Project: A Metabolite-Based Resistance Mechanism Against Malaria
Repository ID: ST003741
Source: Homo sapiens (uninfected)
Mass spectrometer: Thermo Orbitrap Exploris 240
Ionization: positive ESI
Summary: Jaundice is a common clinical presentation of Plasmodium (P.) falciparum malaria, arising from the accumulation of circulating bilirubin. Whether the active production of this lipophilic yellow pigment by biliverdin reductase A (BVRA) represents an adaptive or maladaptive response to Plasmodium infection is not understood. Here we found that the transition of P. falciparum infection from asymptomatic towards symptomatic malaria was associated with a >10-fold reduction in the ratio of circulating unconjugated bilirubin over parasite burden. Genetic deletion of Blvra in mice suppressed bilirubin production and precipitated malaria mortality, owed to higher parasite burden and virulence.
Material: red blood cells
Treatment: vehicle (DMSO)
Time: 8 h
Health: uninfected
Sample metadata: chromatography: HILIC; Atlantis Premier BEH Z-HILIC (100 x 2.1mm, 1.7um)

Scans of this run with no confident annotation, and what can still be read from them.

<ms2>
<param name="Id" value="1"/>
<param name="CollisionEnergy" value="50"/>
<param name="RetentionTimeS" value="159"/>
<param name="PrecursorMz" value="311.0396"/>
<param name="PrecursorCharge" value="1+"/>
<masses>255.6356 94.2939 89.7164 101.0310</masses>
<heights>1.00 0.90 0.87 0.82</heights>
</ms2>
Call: Tentative composition C10H8KN8O2+. Another ion of the same compound would help confirm this. Some main peaks are unassigned, so the spectrum may be mixed.

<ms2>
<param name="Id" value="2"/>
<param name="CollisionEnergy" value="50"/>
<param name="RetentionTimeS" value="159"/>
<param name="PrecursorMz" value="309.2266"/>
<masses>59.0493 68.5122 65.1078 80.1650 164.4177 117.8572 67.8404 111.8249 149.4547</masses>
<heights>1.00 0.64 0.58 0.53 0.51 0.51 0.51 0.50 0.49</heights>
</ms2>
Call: Ion formula C15H33O6+; adduct and structure open. This scan alone may not settle the call. Some main peaks are unassigned, so the spectrum may be mixed.

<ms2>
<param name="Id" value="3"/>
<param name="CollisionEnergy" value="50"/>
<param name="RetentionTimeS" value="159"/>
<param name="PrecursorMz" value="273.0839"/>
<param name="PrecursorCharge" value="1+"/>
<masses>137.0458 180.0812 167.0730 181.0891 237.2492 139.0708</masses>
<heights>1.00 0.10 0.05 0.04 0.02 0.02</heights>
<ion>"C5H5N4O+" "" "" "" "" ""</ion>
</ms2>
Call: Tentative composition C10H9N8O2+.

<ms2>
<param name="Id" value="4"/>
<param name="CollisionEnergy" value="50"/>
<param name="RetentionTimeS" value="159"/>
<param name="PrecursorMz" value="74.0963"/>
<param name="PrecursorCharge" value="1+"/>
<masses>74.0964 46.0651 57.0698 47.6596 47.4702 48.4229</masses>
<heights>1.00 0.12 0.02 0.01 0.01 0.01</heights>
<ion>"C4H12N+ precursor" "C2H8N+" "C4H9+" "" "" ""</ion>
</ms2>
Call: Ion formula C4H12N+; adduct and structure open. Likely class: Organonitrogen compounds. May be an in-source fragment.

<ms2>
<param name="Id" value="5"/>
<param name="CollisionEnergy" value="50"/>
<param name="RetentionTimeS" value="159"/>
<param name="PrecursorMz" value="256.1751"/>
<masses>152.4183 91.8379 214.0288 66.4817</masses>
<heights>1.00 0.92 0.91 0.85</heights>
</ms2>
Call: Tentative composition C10H26NO6+. Another ion of the same compound would help confirm this. Some main peaks are unassigned, so the spectrum may be mixed.

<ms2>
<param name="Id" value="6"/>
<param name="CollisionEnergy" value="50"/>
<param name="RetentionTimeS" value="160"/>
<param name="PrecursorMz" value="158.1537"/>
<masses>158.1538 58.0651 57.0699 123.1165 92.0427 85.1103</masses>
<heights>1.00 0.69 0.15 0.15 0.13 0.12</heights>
<ion>"C9H20NO+ precursor" "C3H8N+" "C4H9+" "C9H15+" "" ""</ion>
</ms2>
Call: Tentatively 2,2,6,6-Tetramethyl-4-piperidinol, CC1(C)CC(O)CC(C)(C)N1 (C9H19NO, [M+H]+). Likely class: Piperidines.
Ranked candidates for C9H19NO [M+H]+: 2,2,6,6-Tetramethyl-4-piperidinol, CC1(C)CC(O)CC(C)(C)N1: 0.56; 2,2,6,6-tetramethylpiperidin-3-ol, CC1(C)CCC(O)C(C)(C)N1 (in silico): 0.03; 1,2,2,6-tetramethylpiperidin-4-ol, CC1CC(O)CC(C)(C)N1C (in silico): 0.03; none of these: 0.38

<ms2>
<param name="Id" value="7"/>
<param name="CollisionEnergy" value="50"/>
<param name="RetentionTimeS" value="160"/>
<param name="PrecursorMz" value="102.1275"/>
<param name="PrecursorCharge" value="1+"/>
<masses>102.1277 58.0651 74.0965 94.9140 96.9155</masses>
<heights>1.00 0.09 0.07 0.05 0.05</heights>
<ion>"C6H16N+ precursor" "C3H8N+" "C4H12N+" "" ""</ion>
</ms2>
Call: C6H16N+; most likely C6H15N as [M+H]+. No structure assigned. Likely class: Organonitrogen compounds.
Ranked candidates for C6H15N [M+H]+: Triethylamine, CCN(CC)CC: 0.41; hexylamine, CCCCCCN: 0.29; 1,3-Dimethylbutylamine, CC(C)CC(C)N: 0.06; none of these: 0.24

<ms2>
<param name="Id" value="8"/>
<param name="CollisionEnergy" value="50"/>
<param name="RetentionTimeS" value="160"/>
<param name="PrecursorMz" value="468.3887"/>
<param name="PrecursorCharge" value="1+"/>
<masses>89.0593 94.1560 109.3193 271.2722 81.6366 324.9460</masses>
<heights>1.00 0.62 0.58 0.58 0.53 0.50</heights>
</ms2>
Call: Tentative composition C24H54NO7+. Some main peaks are unassigned, so the spectrum may be mixed.
